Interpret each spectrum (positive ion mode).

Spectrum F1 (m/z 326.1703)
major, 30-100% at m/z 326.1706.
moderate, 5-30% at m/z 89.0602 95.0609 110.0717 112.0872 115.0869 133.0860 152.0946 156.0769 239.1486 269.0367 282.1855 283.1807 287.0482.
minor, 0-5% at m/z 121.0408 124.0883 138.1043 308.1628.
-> Ion C15H24N3O5+, likely [M+H]+ of C15H23N3O5; structure open. Elutes at 1.4 min.
Structure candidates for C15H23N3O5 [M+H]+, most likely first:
O=C(O)CCCCCCCC(=O)NC(Cc1cnc[nH]1)C(=O)O (in silico), p=15%
none of these, p=85%
Annotated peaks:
89.0602 C4H9O2+
95.0609 C5H7N2+
110.0717 C5H8N3+
112.0872 C5H10N3+
115.0869 C5H11N2O+
121.0408 C6H5N2O+
133.0860 C6H13O3+ (C9H11N3O2 lost)
152.0946 C8H12N2O+•
156.0769 C6H10N3O2+ (C9H14O3 lost)
326.1706 precursor

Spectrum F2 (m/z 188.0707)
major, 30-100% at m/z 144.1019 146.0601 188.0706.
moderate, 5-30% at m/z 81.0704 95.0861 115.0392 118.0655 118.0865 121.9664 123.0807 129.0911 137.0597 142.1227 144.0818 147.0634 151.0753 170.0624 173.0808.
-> Tentative composition C11H10NO2+. Much of the strong signal is not assigned to this ion. Elutes at 1.5 min.

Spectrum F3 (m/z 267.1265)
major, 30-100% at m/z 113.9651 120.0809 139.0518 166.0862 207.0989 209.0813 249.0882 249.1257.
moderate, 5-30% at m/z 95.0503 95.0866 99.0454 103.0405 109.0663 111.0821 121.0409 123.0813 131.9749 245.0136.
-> Small ions: 120.0809 C8H10N+. Often a marker: 120.0809 (phenylalanine immonium); isomers are possible. Elutes at 1.2 min.

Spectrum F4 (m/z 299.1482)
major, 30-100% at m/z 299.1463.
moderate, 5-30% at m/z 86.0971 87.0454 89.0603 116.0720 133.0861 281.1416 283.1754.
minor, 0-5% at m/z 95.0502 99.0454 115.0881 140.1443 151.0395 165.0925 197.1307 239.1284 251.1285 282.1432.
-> Precursor loses C2H4O2 to 239.1284. Small ions: 140.1443 C9H18N+, 133.0861 C6H13O3+, 89.0603 C4H9O2+, 86.0971 C5H12N+. Often a marker: 133.0861 (polyethylene glycol unit), 89.0603 (polyethylene glycol unit), 86.0971 (leucine or isoleucine immonium); isomers are possible. Elutes at 1.4 min.

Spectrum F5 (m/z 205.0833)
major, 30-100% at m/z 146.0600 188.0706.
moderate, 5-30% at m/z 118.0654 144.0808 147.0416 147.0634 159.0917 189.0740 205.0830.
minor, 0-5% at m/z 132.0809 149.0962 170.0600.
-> Tentative composition C10H14NaO3+. Much of the strong signal is not assigned to this ion. Elutes at 1.4 min.

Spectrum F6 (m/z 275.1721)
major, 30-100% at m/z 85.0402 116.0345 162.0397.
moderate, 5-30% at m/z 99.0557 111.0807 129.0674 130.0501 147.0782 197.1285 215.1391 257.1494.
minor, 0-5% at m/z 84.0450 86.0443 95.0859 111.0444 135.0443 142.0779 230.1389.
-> Small ions: 130.0501 C5H8NO3+, 116.0345 C4H6NO3+, 111.0807 C7H11O+, 99.0557 C4H7N2O+, 85.0402 C3H5N2O+. Elutes at 1.5 min.

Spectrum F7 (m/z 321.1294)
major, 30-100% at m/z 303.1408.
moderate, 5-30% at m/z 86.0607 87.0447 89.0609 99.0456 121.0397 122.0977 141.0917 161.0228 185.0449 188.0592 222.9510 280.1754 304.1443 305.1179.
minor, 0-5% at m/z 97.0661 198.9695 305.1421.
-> Small ions: 141.0917 C8H13O2+, 87.0447 C4H7O2+, 86.0607 C4H8NO+. Elutes at 1.5 min.

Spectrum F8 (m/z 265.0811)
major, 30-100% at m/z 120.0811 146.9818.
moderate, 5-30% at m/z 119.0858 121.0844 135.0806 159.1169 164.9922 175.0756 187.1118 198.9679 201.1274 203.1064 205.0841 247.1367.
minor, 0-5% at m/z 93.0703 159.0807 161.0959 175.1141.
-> Small ions: 120.0811 C8H10N+. Often a marker: 120.0811 (phenylalanine immonium); isomers are possible. Elutes at 1.5 min.

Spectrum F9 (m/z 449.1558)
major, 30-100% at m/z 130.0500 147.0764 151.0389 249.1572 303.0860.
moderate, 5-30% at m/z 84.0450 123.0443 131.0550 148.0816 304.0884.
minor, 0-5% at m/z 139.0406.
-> Ion C21H25N2O9+, likely [M+H]+ of C21H24N2O9; structure open. Elutes at 1.4 min.
Structure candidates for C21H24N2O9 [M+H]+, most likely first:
NC(=O)CCC(NCc1c(O)cc(O)c2c1OC(c1ccc(O)c(O)c1)C(O)C2)C(=O)O (in silico), p=15%
none of these, p=85%
Annotated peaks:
84.0450 C4H6NO+
123.0443 C7H7O2+
130.0500 C5H8NO3+
147.0764 C5H11N2O3+
151.0389 C8H7O3+
303.0860 C16H15O6+ (C5H10N2O3 lost)

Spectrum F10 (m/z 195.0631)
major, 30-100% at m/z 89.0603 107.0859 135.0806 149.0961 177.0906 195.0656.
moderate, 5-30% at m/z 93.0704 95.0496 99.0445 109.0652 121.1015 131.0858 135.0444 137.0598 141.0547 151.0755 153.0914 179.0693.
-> Small ions: 109.0652 C7H9O+, 99.0445 C5H7O2+, 95.0496 C6H7O+, 93.0704 C7H9+, 89.0603 C4H9O2+. Often a marker: 89.0603 (polyethylene glycol unit); isomers are possible. Elutes at 1.5 min.

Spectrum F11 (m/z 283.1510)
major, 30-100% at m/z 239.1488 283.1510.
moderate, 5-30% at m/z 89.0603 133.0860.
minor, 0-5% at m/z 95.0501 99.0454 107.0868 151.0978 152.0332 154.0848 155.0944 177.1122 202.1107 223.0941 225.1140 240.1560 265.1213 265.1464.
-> Tentative composition C13H24NaO5+. This scan alone may not settle the call. Elutes at 1.3 min.
Annotated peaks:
89.0603 C4H9O2+ (C9H15NaO3 lost)
133.0860 C6H13O3+ (C7H11NaO2 lost)
177.1122 C8H17O4+ (C5H7NaO lost)
223.0941 C10H16NaO4+ (C3H8O lost)
283.1510 precursor

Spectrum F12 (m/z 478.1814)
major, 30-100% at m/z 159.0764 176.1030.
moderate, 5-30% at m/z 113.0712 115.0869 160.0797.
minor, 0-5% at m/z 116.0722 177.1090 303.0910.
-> Small ions: 159.0764 C6H11N2O3+, 115.0869 C5H11N2O+, 113.0712 C5H9N2O+. Elutes at 1.5 min.

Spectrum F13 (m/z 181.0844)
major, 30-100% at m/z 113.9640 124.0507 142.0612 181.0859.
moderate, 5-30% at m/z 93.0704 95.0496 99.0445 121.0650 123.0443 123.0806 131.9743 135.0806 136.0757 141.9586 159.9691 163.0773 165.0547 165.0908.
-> Ion C10H13O3+, likely [M+H]+ of C10H12O3; structure open. Elutes at 1.2 min.

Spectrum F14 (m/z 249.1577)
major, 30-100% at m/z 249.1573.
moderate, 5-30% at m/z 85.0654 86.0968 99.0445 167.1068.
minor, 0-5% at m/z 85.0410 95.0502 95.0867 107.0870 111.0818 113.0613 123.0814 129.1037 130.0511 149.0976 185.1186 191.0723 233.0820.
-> Ion C12H22N2NaO2+, likely [M+Na]+ of C12H22N2O2; structure open. Another ion of the same compound would help confirm this. Elutes at 1.4 min.
Annotated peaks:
85.0654 C5H9O+ (C7H13N2NaO lost)
86.0968 C5H12N+ (C7H10NNaO2 lost)
95.0502 C6H7O+ (C6H15N2NaO lost)
95.0867 C7H11+ (C5H11N2NaO2 lost)
99.0445 C5H7O2+ (C7H15N2Na lost)
167.1068 C10H15O2+ (C2H7N2Na lost)
249.1573 precursor

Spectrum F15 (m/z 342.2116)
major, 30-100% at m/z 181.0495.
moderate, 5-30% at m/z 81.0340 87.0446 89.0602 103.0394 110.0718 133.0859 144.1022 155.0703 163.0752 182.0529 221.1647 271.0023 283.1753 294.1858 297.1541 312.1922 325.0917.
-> Tentative composition C14H32NO8+. Elutes at 1.5 min.
Annotated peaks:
81.0340 C5H5O+
87.0446 C4H7O2+
89.0602 C4H9O2+
103.0394 C4H7O3+
133.0859 C6H13O3+
155.0703 C8H11O3+ (C6H21NO5 lost)
163.0752 C10H11O2+ (C4H21NO6 lost)
181.0495 C9H9O4+ (C5H23NO4 lost)
283.1753 C12H27O7+ (C2H5NO lost)
297.1541 C12H25O8+ (C2H7N lost)

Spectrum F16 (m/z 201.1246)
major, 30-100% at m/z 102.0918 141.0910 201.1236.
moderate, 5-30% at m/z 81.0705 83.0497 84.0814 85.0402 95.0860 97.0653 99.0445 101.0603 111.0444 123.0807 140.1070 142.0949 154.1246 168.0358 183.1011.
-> Ion C9H17N2O3+, likely [M+H]+ of C9H16N2O3; structure open. Elutes at 1.3 min.
Annotated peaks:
81.0705 C6H9+ (C3H8N2O3 lost)
83.0497 C5H7O+ (C4H10N2O2 lost)
84.0814 C5H10N+ (C4H7NO3 lost)
85.0402 C3H5N2O+ (C6H12O2 lost)
95.0860 C7H11+ (C2H6N2O3 lost)
97.0653 C6H9O+ (C3H8N2O2 lost)
99.0445 C5H7O2+ (C4H10N2O lost)
101.0603 C5H9O2+ (C4H8N2O lost)
102.0918 C5H12NO+ (C4H5NO2 lost)
111.0444 C6H7O2+ (C3H10N2O lost)
140.1070 C8H14NO+ (CH3NO2 lost)
141.0910 C8H13O2+ (CH4N2O lost)
201.1236 precursor

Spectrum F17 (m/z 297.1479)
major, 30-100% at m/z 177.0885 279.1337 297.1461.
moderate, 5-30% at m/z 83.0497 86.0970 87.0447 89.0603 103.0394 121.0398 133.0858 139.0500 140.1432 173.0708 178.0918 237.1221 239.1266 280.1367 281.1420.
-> Small ions: 140.1432 C9H18N+, 103.0394 C4H7O3+, 89.0603 C4H9O2+, 87.0447 C4H7O2+, 86.0970 C5H12N+, 83.0497 C5H7O+. Elutes at 1.2 min.

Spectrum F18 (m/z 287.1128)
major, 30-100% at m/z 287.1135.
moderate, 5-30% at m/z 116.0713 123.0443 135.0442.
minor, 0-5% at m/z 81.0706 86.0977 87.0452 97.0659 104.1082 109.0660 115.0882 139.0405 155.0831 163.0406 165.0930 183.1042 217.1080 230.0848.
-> Small ions: 123.0443 C7H7O2+, 116.0713 C5H10NO2+, 81.0706 C6H9+. Elutes at 1.3 min.

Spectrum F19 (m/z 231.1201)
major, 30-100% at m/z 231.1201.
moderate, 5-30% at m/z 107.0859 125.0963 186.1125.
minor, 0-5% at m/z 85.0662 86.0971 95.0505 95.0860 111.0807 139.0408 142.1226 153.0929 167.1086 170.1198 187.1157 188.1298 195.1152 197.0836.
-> Small ions: 107.0859 C8H11+, 95.0860 C7H11+. Elutes at 1.4 min.

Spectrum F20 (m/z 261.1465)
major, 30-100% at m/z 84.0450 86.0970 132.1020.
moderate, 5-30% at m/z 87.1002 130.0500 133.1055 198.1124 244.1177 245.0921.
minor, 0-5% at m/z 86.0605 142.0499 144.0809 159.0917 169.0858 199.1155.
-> [M+H]+ of C11H20N2O5; a weak lead is gamma-Glutamylleucine, CC(C)CC(NC(=O)CCC(N)C(=O)O)C(=O)O or something close to it. Likely class: Carboxylic acids and derivatives. Elutes at 1.3 min.
Structure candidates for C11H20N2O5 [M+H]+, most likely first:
gamma-Glutamylleucine, CC(C)CC(NC(=O)CCC(N)C(=O)O)C(=O)O, p=54%
gamma-Glu-Ile, CCC(C)C(NC(=O)CCC(N)C(=O)O)C(=O)O, p=14%
none of these, p=32%
Annotated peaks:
84.0450 C4H6NO+ (C7H15NO4 lost)
86.0970 C5H12N+ (C6H9NO5 lost)
130.0500 C5H8NO3+ (C6H13NO2 lost)
132.1020 C6H14NO2+ (C5H7NO3 lost)
144.0809 C10H10N+ (CH11NO5 lost)
159.0917 C10H11N2+ (CH10O5 lost)
198.1124 C10H16NO3+ (CH5NO2 lost)
244.1177 C11H18NO5+ (NH3 lost)

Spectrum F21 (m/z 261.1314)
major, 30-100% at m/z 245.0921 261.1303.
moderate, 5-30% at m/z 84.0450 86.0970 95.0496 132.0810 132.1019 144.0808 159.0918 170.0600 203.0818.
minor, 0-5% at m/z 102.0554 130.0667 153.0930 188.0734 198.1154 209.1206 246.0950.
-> Small ions: 132.0810 C9H10N+, 102.0554 C4H8NO2+, 95.0496 C6H7O+, 86.0970 C5H12N+, 84.0450 C4H6NO+. Often a marker: 86.0970 (leucine or isoleucine immonium), 84.0450 (glutamate or glutamine fragment); isomers are possible. Elutes at 1.4 min.

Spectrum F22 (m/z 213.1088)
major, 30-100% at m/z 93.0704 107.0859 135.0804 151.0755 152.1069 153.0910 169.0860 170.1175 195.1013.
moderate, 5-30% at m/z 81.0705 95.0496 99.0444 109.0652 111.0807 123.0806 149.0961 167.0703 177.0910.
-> No confident match or formula. Elutes at 1.3 min.

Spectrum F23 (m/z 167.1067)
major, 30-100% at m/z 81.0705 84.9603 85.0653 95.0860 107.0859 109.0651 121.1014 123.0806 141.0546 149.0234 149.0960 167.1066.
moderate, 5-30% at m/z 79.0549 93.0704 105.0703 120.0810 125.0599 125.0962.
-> Precursor loses H2O to 149.0960, C3H6 to 125.0599, CH2O2 to 121.1014, C2H4O2 to 107.0859. Tentative formulas, best first: C10H15O2+ 0.86. If C10H15O2+: peaks explained: 149.0960 C10H13O+, 125.0599 C7H9O2+, 121.1014 C9H13+, 109.0651 C7H9O+, 107.0859 C8H11+, 105.0703 C8H9+, 95.0860 C7H11+, 93.0704 C7H9+, 85.0653 C5H9O+, 81.0705 C6H9+, 79.0549 C6H7+. Elutes at 1.5 min.

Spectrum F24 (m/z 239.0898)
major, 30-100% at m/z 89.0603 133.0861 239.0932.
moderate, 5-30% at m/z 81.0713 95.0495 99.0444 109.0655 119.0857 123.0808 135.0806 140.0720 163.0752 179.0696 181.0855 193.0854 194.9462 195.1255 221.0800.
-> Precursor loses H2O to 221.0800, CH2O2 to 193.0854, C2H4O2 to 179.0696. Small ions: 119.0857 C9H11+, 109.0655 C7H9O+, 99.0444 C5H7O2+, 95.0495 C6H7O+, 89.0603 C4H9O2+. Often a marker: 89.0603 (polyethylene glycol unit); isomers are possible. Tentative formulas, best first: C6H16N4O4P+ 0.28. Elutes at 1.4 min.

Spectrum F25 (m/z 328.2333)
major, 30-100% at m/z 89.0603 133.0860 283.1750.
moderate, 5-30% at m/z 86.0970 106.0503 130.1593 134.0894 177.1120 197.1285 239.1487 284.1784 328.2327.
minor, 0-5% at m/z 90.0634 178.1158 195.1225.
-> [M+NH4]+ of C14H30O7; best candidate, uncertain: CCOCCOCCOCCOCCOCCOCCO. Elutes at 1.4 min.
Structure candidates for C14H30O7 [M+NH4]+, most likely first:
CCOCCOCCOCCOCCOCCOCCO, p=61%
none of these, p=39%
Annotated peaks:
89.0603 C4H9O2+
133.0860 C6H13O3+ (C8H21NO4 lost)
177.1120 C8H17O4+ (C6H17NO3 lost)
195.1225 C8H19O5+ (C6H15NO2 lost)
239.1487 C10H23O6+ (C4H11NO lost)
283.1750 C12H27O7+ (C2H7N lost)
328.2327 precursor

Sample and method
Listed for the study as a whole: Homo sapiens, environmental samples
Instrument: Orbitrap (Q-Exactive)
Preparation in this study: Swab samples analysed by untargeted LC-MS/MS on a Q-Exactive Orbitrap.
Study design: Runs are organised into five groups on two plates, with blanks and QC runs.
Material: swab
